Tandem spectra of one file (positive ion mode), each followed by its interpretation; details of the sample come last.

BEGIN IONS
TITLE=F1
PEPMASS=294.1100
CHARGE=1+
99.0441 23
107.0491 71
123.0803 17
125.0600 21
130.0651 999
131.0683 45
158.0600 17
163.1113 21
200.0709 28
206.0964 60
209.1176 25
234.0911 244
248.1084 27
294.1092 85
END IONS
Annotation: Fragments with one fitting formula: 130.0651 C9H8N+, 107.0491 C7H7O+. Often a marker: 130.0651 (indole methylene); isomers are possible. Retention time: 2.7 min.

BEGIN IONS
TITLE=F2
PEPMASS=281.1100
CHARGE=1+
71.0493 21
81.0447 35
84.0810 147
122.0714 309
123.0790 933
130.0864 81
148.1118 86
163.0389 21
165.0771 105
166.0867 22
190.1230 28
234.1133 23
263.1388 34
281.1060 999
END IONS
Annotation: Fragments with one fitting formula: 130.0864 C6H12NO2+, 84.0810 C5H10N+. Often a marker: 84.0810 (lysine or pipecolate immonium); isomers are possible. Retention time: 0.5 min.

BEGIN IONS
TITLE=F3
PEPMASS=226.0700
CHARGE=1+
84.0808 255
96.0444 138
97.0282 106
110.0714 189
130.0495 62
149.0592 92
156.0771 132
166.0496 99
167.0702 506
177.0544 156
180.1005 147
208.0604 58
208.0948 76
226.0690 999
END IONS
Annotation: Losses from the precursor: H2O to 208.0604, C2H4O2 to 166.0496, C5H7NO3 to 97.0282. Fragments with one fitting formula: 167.0702 C9H11O3+, 156.0771 C6H10N3O2+, 130.0495 C5H8NO3+, 110.0714 C5H8N3+, 97.0282 C5H5O2+, 96.0444 C5H6NO+, 84.0808 C5H10N+. Often a marker: 110.0714 (histidine immonium), 84.0808 (lysine or pipecolate immonium); isomers are possible. Retention time: 0.3 min.

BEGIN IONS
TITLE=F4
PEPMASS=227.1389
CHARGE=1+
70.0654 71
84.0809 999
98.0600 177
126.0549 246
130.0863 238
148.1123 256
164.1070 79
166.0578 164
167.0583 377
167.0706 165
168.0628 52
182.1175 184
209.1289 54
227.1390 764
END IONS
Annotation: Tentative composition C11H19N2O3+. Class: Carboxylic acids and derivatives. Retention time: 0.6 min.
Assigned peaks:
  m/z 70.0654 C4H8N+
  m/z 84.0809 C5H10N+
  m/z 98.0600 C5H8NO+
  m/z 126.0549 C6H8NO2+
  m/z 130.0863 C6H12NO2+ loss of C5H7NO
  m/z 148.1123 C10H14N+ loss of CH5NO3
  m/z 164.1070 C10H14NO+ loss of CH5NO2
  m/z 167.0583 C8H9NO3+•
  m/z 167.0706 C9H11O3+ loss of C2H8N2
  m/z 182.1175 C10H16NO2+ loss of CH3NO
  m/z 209.1289 C11H17N2O2+ loss of H2O
  m/z 227.1390 precursor
Chance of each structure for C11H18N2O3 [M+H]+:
  2-amino-6-(pent-4-ynoylamino)hexanoic acid, C#CCCC(=O)NCCCCC(N)C(=O)O (0.21)
  N6-(1-Methylcycloprop-2-enecarboxamido)lysine (CpK), CC1(C(=O)NCCCCC(N)C(=O)O)C=C1 (0.13)
  something else (0.66)

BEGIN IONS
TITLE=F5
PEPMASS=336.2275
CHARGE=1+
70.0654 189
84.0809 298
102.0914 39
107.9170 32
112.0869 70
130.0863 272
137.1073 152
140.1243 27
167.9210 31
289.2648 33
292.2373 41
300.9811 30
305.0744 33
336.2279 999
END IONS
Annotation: Tentative composition C18H30N3O3+. This scan alone may not settle the call. Retention time: 2.3 min.
Assigned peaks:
  m/z 70.0654 C4H8N+
  m/z 84.0809 C5H10N+
  m/z 102.0914 C5H12NO+
  m/z 112.0869 C5H10N3+
  m/z 130.0863 C6H12NO2+
  m/z 137.1073 C8H13N2+
  m/z 292.2373 C17H30N3O+ loss of CO2
  m/z 336.2279 precursor

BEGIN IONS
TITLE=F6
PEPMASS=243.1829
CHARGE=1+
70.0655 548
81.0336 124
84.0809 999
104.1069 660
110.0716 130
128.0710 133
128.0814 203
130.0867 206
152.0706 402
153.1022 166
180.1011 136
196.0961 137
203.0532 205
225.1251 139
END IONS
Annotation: Fragments with one fitting formula: 153.1022 C8H13N2O+, 130.0867 C6H12NO2+, 128.0814 C5H10N3O+, 128.0710 C6H10NO2+, 110.0716 C5H8N3+, 104.1069 C5H14NO+, 84.0809 C5H10N+, 70.0655 C4H8N+. Often a marker: 104.1069 (choline), 84.0809 (lysine or pipecolate immonium), 70.0655 (proline immonium); isomers are possible. Retention time: 0.3 min.

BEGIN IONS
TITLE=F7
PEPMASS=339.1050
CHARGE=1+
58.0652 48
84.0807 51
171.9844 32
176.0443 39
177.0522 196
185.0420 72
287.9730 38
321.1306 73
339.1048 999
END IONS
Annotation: Losses from the precursor: C6H10O5 to 177.0522. Fragments with one fitting formula: 84.0807 C5H10N+, 58.0652 C3H8N+. Often a marker: 84.0807 (lysine or pipecolate immonium); isomers are possible. Retention time: 2.3 min.

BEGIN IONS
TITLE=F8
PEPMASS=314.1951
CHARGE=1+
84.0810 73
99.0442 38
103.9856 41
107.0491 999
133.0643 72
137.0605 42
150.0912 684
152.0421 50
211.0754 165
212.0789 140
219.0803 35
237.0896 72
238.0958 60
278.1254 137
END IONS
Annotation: Fragments with one fitting formula: 150.0912 C9H12NO+, 107.0491 C7H7O+, 84.0810 C5H10N+. Tentative formulas, best first: C16H28NO5+ (score 0.49, explains 49%). Retention time: 2.9 min.

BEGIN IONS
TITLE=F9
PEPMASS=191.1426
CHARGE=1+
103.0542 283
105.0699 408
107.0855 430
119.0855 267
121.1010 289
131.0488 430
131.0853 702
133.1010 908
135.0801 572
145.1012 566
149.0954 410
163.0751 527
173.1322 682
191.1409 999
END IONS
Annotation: Losses from the precursor: H2O to 173.1322, C3H6 to 149.0954, C2H6O to 145.1012, C4H8 to 135.0801. Tentative formulas, best first: C13H19O+ (score 0.94, explains 76%). Assuming C13H19O+: fragments: 173.1322 C13H17+, 149.0954 C10H13O+, 145.1012 C11H13+, 135.0801 C9H11O+, 133.1010 C10H13+, 131.0853 C10H11+, 121.1010 C9H13+, 119.0855 C9H11+, 107.0855 C8H11+, 105.0699 C8H9+, 103.0542 C8H7+. Retention time: 2.9 min.

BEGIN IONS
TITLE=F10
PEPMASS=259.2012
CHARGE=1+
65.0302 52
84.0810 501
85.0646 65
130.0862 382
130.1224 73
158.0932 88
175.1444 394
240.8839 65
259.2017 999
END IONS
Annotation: Likely formula C13H26N2O3 ([M+H]+, ion C13H27N2O3+). Class: Carboxylic acids and derivatives. Retention time: 0.8 min.
Assigned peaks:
  m/z 84.0810 C5H10N+
  m/z 85.0646 C5H9O+
  m/z 130.0862 C6H12NO2+
  m/z 130.1224 C7H16NO+
  m/z 175.1444 C8H19N2O2+ loss of C5H8O
  m/z 259.2017 precursor
Chance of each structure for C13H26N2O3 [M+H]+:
  6-(dimethylamino)-2-(pentanoylamino)hexanoic acid, CCCCC(=O)NC(CCCCN(C)C)C(=O)O (0.28)
  something else (0.72)

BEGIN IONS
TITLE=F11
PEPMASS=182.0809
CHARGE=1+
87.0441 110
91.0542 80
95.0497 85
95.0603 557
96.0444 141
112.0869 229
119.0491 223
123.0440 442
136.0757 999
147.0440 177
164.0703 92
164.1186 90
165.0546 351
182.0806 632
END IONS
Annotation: [M+H]+ of C9H11NO3, probably Tyrosine, NC(Cc1ccc(O)cc1)C(=O)O. Retention time: 0.4 min.
Assigned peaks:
  m/z 87.0441 C4H7O2+ loss of C5H5NO
  m/z 91.0542 C7H7+ benzyl/tropylium
  m/z 95.0497 C6H7O+ loss of C3H5NO2
  m/z 96.0444 C5H6NO+ loss of C4H6O2
  m/z 119.0491 C8H7O+ loss of CH5NO2
  m/z 123.0440 C7H7O2+ loss of C2H5NO
  m/z 136.0757 C8H10NO+ tyrosine immonium
  m/z 147.0440 C9H7O2+ loss of H2O + NH3
  m/z 164.0703 C9H10NO2+ loss of H2O
  m/z 165.0546 C9H9O3+ loss of NH3
  m/z 182.0806 precursor
Chance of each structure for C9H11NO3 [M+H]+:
  Tyrosine, NC(Cc1ccc(O)cc1)C(=O)O (0.78)
  o-Tyrosine, NC(Cc1ccccc1O)C(=O)O (0.03)
  something else (0.19)

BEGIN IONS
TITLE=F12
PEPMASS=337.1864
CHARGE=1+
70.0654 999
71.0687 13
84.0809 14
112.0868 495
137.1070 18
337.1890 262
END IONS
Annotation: Likely formula C16H24N4O4 ([M+H]+, ion C16H25N4O4+). This scan alone may not settle the call. Retention time: 2.2 min.
Assigned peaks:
  m/z 70.0654 C4H8N+
  m/z 112.0868 C5H10N3+
  m/z 337.1890 precursor

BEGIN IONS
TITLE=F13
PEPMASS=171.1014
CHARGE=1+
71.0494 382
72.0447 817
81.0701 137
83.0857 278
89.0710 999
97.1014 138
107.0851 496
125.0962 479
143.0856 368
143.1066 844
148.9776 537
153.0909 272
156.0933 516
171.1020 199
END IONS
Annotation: The ion is C9H15O3+. This scan alone may not settle the call. Retention time: 2.7 min.

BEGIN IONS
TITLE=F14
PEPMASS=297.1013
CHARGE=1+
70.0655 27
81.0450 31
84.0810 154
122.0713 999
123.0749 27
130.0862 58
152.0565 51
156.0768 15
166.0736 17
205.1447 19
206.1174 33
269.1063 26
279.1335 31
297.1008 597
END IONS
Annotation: Tentative composition C12H17N4O3S+. Retention time: 0.4 min.
Assigned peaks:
  m/z 84.0810 C5H10N+
  m/z 122.0713 C6H8N3+
  m/z 130.0862 C6H12NO2+
  m/z 297.1008 precursor

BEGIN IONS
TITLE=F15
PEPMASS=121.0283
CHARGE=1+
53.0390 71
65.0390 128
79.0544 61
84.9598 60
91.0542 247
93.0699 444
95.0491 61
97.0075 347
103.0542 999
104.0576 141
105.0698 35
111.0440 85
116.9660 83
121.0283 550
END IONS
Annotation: The ion is C7H5O2+. Retention time: 0.6 min.

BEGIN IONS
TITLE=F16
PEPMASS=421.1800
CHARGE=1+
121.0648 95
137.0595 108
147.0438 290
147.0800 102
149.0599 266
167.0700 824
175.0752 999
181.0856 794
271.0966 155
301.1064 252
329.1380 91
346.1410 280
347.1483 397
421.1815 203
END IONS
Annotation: Fragments with one fitting formula: 147.0800 C10H11O+, 121.0648 C8H9O+. Retention time: 2.7 min.

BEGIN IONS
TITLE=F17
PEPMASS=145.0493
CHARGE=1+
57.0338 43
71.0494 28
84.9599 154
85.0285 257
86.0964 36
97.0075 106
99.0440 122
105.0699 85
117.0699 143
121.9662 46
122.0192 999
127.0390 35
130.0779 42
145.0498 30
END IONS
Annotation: The ion is C6H9O4+. Some main peaks are unassigned, so the spectrum may be mixed. Retention time: 2.1 min.

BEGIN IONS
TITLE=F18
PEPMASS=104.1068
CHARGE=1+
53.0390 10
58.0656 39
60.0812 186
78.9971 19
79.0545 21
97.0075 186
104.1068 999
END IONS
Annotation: The ion is C5H14NO+. Retention time: 0.8 min.

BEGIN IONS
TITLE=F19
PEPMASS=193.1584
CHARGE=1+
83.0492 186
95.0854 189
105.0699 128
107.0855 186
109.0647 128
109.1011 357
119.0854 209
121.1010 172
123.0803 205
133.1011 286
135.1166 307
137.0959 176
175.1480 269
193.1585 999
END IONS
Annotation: Likely formula C13H20O ([M+H]+, ion C13H21O+). Retention time: 3.0 min.
Assigned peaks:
  m/z 83.0492 C5H7O+
  m/z 95.0854 C7H11+ loss of C6H10O
  m/z 105.0699 C8H9+ loss of C5H12O
  m/z 107.0855 C8H11+ loss of C5H10O
  m/z 109.0647 C7H9O+ loss of C6H12
  m/z 109.1011 C8H13+ loss of C5H8O
  m/z 119.0854 C9H11+ loss of C4H10O
  m/z 121.1010 C9H13+ loss of C4H8O
  m/z 123.0803 C8H11O+ loss of C5H10
  m/z 133.1011 C10H13+ loss of C3H8O
  m/z 135.1166 C10H15+ loss of C3H6O
  m/z 137.0959 C9H13O+ loss of C4H8
  m/z 175.1480 C13H19+ loss of H2O
  m/z 193.1585 precursor

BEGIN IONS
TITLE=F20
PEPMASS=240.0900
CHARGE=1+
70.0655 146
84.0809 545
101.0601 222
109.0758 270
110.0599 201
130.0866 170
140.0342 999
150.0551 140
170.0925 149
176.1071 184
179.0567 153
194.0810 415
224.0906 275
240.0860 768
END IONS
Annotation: Fragments with one fitting formula: 130.0866 C6H12NO2+, 110.0599 C6H8NO+, 109.0758 C6H9N2+, 101.0601 C5H9O2+, 84.0809 C5H10N+, 70.0655 C4H8N+. Often a marker: 84.0809 (lysine or pipecolate immonium); isomers are possible. Retention time: 0.4 min.

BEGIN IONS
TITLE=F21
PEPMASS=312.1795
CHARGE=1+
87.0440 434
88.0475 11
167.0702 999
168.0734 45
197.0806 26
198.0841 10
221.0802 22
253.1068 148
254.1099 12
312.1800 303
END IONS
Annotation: Likely formula C16H26NO5 ([M]+, ion C16H26NO5+). Retention time: 2.2 min.
Assigned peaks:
  m/z 87.0440 C4H7O2+
  m/z 167.0702 C9H11O3+
  m/z 253.1068 C13H17O5+ loss of C3H9N
  m/z 312.1800 precursor

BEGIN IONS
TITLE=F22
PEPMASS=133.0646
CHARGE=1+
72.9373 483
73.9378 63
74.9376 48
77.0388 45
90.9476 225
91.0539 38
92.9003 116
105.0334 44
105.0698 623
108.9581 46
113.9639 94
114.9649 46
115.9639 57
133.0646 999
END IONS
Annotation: The ion is C9H9O+. Retention time: 1.3 min.

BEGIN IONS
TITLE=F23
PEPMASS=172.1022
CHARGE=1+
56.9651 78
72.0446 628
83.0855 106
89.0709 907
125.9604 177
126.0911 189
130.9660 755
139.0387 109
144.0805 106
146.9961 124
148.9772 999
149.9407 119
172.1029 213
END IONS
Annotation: Not annotated. Retention time: 1.6 min.

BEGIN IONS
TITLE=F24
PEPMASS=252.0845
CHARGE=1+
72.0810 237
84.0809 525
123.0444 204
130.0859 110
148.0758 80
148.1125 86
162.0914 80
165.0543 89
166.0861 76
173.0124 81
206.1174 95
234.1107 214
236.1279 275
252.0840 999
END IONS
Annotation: Fragments with one fitting formula: 130.0859 C6H12NO2+, 123.0444 C7H7O2+, 84.0809 C5H10N+, 72.0810 C4H10N+. Often a marker: 84.0809 (lysine or pipecolate immonium); isomers are possible. Retention time: 0.5 min.

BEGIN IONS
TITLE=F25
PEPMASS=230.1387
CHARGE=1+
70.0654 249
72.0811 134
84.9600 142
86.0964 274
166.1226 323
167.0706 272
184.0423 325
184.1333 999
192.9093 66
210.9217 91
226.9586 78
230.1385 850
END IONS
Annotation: Tentative composition C11H20NO4+. This scan alone may not settle the call. Retention time: 0.8 min.
Assigned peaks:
  m/z 70.0654 C4H8N+
  m/z 72.0811 C4H10N+
  m/z 86.0964 C5H12N+
  m/z 166.1226 C10H16NO+ loss of CH2O2 + H2O
  m/z 167.0706 C9H11O3+ loss of C2H9NO
  m/z 184.1333 C10H18NO2+ loss of CH2O2
  m/z 230.1385 precursor
Chance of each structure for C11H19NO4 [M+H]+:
  1-(5-carboxypentyl)pyrrolidine-2-carboxylic acid, O=C(O)CCCCCN1CCCC1C(=O)O (0.31)
  CC(C)CC(C(=O)O)N1CCCC1C(=O)O (0.03)
  something else (0.66)

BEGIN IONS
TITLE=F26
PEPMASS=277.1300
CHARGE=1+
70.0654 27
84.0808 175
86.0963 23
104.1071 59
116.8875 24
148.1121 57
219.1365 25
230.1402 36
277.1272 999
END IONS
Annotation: Fragments with one fitting formula: 148.1121 C10H14N+, 104.1071 C5H14NO+, 86.0963 C5H12N+, 84.0808 C5H10N+, 70.0654 C4H8N+. Often a marker: 104.1071 (choline), 84.0808 (lysine or pipecolate immonium), 70.0654 (proline immonium); isomers are possible. Retention time: 0.5 min.

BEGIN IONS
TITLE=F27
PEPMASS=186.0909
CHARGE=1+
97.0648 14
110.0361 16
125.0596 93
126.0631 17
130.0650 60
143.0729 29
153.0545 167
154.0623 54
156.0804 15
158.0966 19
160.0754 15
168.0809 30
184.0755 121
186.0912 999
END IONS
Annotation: Losses from the precursor: H2O to 168.0809, CO to 158.0966. Fragments with one fitting formula: 158.0966 C11H12N+, 156.0804 C11H10N+, 130.0650 C9H8N+, 97.0648 C6H9O+. Often a marker: 130.0650 (indole methylene); isomers are possible. Retention time: 2.9 min.

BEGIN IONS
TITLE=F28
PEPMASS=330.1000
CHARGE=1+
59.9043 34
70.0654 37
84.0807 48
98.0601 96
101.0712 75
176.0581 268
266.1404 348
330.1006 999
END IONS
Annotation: Fragments with one fitting formula: 101.0712 C4H9N2O+, 98.0601 C5H8NO+, 84.0807 C5H10N+, 70.0654 C4H8N+. Retention time: 0.6 min.

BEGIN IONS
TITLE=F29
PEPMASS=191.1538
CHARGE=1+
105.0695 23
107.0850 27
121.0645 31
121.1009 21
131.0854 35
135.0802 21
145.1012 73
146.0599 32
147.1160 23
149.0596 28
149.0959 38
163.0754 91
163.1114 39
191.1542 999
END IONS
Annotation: Tentative composition C12H19N2+. Retention time: 2.1 min.

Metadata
Sample origin: Homo sapiens
Instrument: Q Exactive
Study design: Human stool metabolomics from healthy adults sampled at baseline and during sleep restriction or sleep loss. Samples were collected at two visits, with repeated injections of each sample. Blanks, wash runs and a standard mix serve as controls.
Time: visit 2
Extract: ethanol-water (9:1)
Material: stool
Treatment: sleep restriction/sleep loss
Method: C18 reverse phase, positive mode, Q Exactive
Project: ONR Primary - Stool
